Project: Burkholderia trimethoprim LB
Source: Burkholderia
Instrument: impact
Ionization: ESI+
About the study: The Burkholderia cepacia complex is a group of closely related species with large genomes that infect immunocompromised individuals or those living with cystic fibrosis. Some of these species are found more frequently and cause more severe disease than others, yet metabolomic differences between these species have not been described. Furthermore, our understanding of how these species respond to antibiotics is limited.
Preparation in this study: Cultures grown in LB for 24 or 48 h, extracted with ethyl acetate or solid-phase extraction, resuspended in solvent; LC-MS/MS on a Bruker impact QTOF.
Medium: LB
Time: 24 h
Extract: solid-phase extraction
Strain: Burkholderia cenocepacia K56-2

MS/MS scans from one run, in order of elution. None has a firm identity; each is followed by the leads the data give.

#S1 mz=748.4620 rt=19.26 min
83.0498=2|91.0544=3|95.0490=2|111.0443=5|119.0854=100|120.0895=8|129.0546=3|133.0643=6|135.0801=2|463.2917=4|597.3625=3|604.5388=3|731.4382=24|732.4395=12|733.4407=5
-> Fragments with one fitting formula: 119.0854 C9H11+. Ranked ion formulas (unconfirmed): C45H63N3NaO5+ 0.10. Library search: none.

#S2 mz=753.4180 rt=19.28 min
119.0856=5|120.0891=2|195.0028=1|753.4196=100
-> Likely siloxane background ion. A better scan would help confirm this. Confidence 0.93.

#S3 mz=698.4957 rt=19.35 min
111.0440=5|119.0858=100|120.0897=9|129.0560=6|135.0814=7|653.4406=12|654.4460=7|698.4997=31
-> Best ion formula, uncertain: C42H68NO7+. A better scan would help confirm this. Confidence 0.70.
Ranked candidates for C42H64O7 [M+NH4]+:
  CCCCCCCCCCCCCCCCCC(=O)OCC(O)C1OC(c2ccc(C)c(C)c2)OC2COC(c3ccc(C)c(C)c3)OC21: 0.21
  none of these: 0.79
Annotated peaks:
  111.0440 C6H7O2+
  119.0858 C9H11+
  653.4406 C40H61O7+
  698.4997 C42H68NO7+ precursor

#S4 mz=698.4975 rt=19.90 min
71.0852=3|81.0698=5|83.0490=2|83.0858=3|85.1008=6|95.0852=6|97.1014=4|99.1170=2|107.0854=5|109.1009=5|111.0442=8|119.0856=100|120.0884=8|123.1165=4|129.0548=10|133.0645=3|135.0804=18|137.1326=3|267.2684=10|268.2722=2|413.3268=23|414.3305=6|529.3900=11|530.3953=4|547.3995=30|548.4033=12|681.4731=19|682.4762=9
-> Best ion formula, uncertain: C42H68NO7+. Confidence 0.64.
Annotated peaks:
  81.0698 C6H9+
  85.1008 C6H13+
  95.0852 C7H11+
  107.0854 C8H11+
  109.1009 C8H13+
  111.0442 C6H7O2+
  119.0856 C9H11+
  129.0548 C6H9O3+
  135.0804 C9H11O+
  413.3268 C27H43NO2+•

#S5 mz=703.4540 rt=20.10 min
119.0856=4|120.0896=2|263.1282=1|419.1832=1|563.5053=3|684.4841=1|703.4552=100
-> Best ion formula, uncertain: C42H64NaO7+. A better scan would help confirm this.

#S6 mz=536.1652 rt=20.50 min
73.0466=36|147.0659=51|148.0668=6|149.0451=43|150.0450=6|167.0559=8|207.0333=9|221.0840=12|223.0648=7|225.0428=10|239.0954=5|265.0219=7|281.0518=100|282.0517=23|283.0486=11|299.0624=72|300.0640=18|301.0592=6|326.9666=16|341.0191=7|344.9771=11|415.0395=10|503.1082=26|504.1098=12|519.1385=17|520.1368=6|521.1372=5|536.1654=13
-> Mass differences fit NH3 to 519.1385. Fragments with one fitting formula: 167.0559 C6H7N4O2+, 149.0451 C6H5N4O+, 147.0659 C7H7N4+. No confident formula. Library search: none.

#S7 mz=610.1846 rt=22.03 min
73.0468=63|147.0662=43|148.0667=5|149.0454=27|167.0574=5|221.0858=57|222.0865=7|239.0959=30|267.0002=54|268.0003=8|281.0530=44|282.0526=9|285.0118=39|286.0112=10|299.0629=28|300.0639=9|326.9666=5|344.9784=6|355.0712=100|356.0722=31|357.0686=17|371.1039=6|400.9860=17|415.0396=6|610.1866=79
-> Fragments with one fitting formula: 149.0454 C6H5N4O+, 147.0662 C7H7N4+. No confident formula. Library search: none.
